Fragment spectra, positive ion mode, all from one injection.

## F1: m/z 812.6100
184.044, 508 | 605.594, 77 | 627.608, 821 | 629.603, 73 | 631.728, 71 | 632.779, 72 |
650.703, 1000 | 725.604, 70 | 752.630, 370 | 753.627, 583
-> Best ion formula, uncertain: C44H88NNaO8P+. This scan alone may not settle the call. (p = 0.58). It comes off at 55.3 min.
Fragment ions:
- m/z 627.608 C43H79O2+ loss of CH9NNaO6P
- m/z 725.604 C40H86O8P+ loss of C4H2NNa

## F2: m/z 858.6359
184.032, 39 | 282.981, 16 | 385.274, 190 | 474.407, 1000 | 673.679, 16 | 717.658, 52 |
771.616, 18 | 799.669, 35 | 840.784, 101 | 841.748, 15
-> Composition C51H89NO7P+; not identified further. Likely class: Glycerophospholipids. This scan alone may not settle the call. (p = 0.96). It comes off at 55.8 min.
Fragment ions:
- m/z 385.274 C25H37O3+
- m/z 474.407 C27H57NO3P+

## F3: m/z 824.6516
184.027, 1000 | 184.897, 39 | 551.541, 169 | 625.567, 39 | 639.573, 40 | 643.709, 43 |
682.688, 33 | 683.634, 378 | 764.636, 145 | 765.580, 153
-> Precursor loses C3H9N to 765.580, C2H8NO4P to 683.634. It comes off at 54.7 min.

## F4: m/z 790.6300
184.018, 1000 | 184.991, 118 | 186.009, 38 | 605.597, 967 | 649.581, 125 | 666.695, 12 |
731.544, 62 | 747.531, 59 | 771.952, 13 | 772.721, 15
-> Composition C44H89NO8P+; not identified further. Some main peaks are unassigned, so the spectrum may be mixed. It comes off at 55.0 min.

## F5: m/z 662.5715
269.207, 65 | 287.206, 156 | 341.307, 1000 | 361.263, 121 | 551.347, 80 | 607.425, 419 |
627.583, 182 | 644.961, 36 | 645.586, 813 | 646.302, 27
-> Best ion formula, uncertain: C41H76NO5+. Some main peaks are unassigned, so the spectrum may be mixed. It comes off at 53.9 min.

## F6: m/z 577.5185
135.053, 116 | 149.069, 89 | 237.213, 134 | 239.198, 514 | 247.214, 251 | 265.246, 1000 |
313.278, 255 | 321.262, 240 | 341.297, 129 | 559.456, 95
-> Composition C37H69O4+; not identified further. This scan alone may not settle the call. Some main peaks are unassigned, so the spectrum may be mixed. It comes off at 53.9 min.

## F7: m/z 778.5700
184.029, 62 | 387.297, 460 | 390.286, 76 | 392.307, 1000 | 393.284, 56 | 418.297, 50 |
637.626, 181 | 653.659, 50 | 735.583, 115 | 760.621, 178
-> Best ion formula, uncertain: C45H81NO7P+. This scan alone may not settle the call. (p = 0.60). It comes off at 54.1 min.

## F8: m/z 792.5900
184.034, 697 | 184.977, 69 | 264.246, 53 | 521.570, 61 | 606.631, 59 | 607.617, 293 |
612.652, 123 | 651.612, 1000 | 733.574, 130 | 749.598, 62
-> Best ion formula, uncertain: C46H83NO7P+. This scan alone may not settle the call. It comes off at 54.7 min.

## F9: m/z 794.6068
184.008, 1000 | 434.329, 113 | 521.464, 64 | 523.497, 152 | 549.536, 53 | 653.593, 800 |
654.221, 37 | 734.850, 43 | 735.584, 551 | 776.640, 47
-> Best ion formula, uncertain: C46H85NO7P+. This scan alone may not settle the call. It comes off at 55.9 min.

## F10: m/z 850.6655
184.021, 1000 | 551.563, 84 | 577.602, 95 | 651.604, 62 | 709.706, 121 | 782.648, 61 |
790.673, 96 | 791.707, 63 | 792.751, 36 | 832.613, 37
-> Best ion formula, uncertain: C50H93NO7P+. This scan alone may not settle the call. Some main peaks are unassigned, so the spectrum may be mixed. It comes off at 53.7 min.

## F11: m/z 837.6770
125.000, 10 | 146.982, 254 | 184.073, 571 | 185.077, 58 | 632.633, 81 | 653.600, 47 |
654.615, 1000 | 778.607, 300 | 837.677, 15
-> Likely the lipid SM 42:1;O2 (C47H95N2O6P, [M+Na]+). (p = 0.81). It comes off at 54.8 min.
Fragment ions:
- m/z 146.982 C2H5NaO4P+
- m/z 654.615 C42H81NNaO2+ loss of C5H14NO4P
- m/z 778.607 C44H86NNaO6P+ loss of C3H9N
- m/z 837.677 C47H95N2NaO6P+ (precursor)

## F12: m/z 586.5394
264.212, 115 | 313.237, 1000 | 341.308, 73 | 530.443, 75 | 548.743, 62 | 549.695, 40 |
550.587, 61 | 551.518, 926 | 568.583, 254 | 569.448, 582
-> Best ion formula, uncertain: C35H72NO5+. It comes off at 53.6 min.

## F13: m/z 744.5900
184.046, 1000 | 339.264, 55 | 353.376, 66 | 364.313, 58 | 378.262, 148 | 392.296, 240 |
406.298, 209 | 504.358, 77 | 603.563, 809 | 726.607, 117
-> Best ion formula, uncertain: C42H83NO7P+. This scan alone may not settle the call. (p = 0.70). It comes off at 55.0 min.
Fragment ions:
- m/z 339.264 C17H40O4P+
- m/z 378.262 C22H36NO4+
- m/z 392.296 C27H38NO+

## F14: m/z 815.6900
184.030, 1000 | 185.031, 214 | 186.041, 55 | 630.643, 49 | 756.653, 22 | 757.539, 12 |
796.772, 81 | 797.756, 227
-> Best ion formula, uncertain: C51H92NO6+. It comes off at 53.8 min.

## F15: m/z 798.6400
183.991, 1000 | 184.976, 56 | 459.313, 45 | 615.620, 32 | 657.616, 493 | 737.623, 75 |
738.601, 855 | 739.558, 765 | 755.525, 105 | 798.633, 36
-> Best ion formula, uncertain: C46H89NO7P+. This scan alone may not settle the call. It comes off at 53.6 min.

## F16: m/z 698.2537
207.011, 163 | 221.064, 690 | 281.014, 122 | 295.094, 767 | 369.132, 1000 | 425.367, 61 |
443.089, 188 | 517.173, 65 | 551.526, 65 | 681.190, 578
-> Reads as siloxane background ion. This scan alone may not settle the call. (p = 0.93). It comes off at 56.1 min.

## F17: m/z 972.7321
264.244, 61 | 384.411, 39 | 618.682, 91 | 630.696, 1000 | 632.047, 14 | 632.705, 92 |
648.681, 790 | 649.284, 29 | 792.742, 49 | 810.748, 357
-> Best ion formula, uncertain: C54H102NO13+. This scan alone may not settle the call. It comes off at 55.6 min.

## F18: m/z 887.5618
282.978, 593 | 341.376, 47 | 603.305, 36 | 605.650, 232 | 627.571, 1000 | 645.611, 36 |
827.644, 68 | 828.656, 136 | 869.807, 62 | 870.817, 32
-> Likely formula C47H83O13P ([M+H]+, ion C47H84O13P+). This scan alone may not settle the call. (p = 0.78). It comes off at 55.2 min.
Fragment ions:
- m/z 341.376 C23H49O+
- m/z 627.571 C42H75O3+

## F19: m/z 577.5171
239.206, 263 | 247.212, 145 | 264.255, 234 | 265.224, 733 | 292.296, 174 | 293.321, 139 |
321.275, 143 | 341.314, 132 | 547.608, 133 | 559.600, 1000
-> Composition C37H69O4+; not identified further. This scan alone may not settle the call. Some main peaks are unassigned, so the spectrum may be mixed. It comes off at 55.0 min.

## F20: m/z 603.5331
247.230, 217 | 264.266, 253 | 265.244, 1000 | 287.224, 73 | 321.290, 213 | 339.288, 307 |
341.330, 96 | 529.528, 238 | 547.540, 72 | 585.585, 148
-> Best ion formula, uncertain: C39H71O4+. Some main peaks are unassigned, so the spectrum may be mixed. It comes off at 53.5 min.

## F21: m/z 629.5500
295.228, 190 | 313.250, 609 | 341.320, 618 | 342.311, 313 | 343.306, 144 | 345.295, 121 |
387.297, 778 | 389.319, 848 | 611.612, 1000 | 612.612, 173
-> Composition C41H73O4+; not identified further. This scan alone may not settle the call. Some main peaks are unassigned, so the spectrum may be mixed. It comes off at 53.7 min.

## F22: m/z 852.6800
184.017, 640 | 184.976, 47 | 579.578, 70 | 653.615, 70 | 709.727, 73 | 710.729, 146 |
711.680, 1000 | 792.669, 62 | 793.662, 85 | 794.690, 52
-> Best ion formula, uncertain: C50H95NO7P+. This scan alone may not settle the call. (p = 0.65). It comes off at 54.6 min.

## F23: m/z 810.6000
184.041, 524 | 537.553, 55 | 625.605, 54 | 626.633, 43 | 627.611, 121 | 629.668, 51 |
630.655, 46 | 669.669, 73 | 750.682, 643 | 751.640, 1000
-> Best ion formula, uncertain: C46H85NO8P+. This scan alone may not settle the call. Some main peaks are unassigned, so the spectrum may be mixed. It comes off at 54.9 min.

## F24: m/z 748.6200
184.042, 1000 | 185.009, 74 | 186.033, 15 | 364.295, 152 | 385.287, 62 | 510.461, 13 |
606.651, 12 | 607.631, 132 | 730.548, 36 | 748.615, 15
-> Best ion formula, uncertain: C42H87NO7P+. This scan alone may not settle the call. It comes off at 55.9 min.

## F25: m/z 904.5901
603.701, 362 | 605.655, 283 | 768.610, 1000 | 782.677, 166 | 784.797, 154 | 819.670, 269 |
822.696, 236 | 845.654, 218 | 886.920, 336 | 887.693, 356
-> Best ion formula, uncertain: C47H87NO13P+. Some main peaks are unassigned, so the spectrum may be mixed. It comes off at 55.2 min.

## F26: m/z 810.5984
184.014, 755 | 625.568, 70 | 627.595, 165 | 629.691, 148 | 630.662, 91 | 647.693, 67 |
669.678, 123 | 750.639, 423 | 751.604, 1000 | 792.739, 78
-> Best ion formula, uncertain: C46H85NO8P+. This scan alone may not settle the call. It comes off at 53.9 min.

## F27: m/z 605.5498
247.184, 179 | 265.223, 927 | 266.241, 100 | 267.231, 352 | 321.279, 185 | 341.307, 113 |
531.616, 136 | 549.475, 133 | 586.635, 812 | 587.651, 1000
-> Composition C39H73O4+; not identified further. This scan alone may not settle the call. Some main peaks are unassigned, so the spectrum may be mixed. It comes off at 54.5 min.

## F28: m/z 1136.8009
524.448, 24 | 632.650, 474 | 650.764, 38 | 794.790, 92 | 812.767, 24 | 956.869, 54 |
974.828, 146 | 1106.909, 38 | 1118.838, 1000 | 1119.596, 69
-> Best ion formula, uncertain: C60H114NO18+. This scan alone may not settle the call. Some main peaks are unassigned, so the spectrum may be mixed. It comes off at 55.7 min.

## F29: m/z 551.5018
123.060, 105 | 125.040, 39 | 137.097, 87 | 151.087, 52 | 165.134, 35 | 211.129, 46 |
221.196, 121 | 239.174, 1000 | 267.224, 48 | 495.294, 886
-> Composition C35H67O4+; not identified further. This scan alone may not settle the call. It comes off at 53.5 min.

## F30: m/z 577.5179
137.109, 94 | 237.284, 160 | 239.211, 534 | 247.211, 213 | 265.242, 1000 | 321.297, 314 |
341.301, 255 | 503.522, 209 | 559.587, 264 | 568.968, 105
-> Composition C37H69O4+; not identified further. This scan alone may not settle the call. Some main peaks are unassigned, so the spectrum may be mixed. It comes off at 56.0 min.

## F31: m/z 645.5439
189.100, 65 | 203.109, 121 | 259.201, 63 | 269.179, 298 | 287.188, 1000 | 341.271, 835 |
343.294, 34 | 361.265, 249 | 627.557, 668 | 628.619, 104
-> Composition C41H73O5+; not identified further. This scan alone may not settle the call. It comes off at 54.0 min.

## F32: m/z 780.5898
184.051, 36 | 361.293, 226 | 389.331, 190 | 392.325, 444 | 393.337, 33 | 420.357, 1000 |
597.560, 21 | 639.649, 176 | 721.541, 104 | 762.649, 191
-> Composition C45H83NO7P+; not identified further. This scan alone may not settle the call. It comes off at 54.3 min.

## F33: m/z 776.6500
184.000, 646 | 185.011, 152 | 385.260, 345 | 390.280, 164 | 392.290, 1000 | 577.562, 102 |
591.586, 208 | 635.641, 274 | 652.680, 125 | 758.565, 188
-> Best ion formula, uncertain: C44H91NO7P+. This scan alone may not settle the call. (p = 0.68). It comes off at 55.8 min.
Fragment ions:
- m/z 184.000 C3H7NO6P+
- m/z 392.290 C20H43NO4P+
- m/z 591.586 C43H75+ loss of CH16NO7P

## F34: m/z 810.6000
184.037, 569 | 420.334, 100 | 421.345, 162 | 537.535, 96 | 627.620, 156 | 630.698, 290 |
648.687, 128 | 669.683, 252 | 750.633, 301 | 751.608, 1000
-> Best ion formula, uncertain: C46H85NO8P+. It comes off at 56.0 min.

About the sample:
Sample origin: Homo sapiens
Acquired on: LTQ Orbitrap Velos
Preparation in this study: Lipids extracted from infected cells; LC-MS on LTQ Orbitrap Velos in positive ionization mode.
Material: cells
Strain: 2B4
Method: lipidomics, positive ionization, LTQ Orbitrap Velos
Dose: MOI 5
Time: 12 h post-infection
Treatment: mock infection
Title: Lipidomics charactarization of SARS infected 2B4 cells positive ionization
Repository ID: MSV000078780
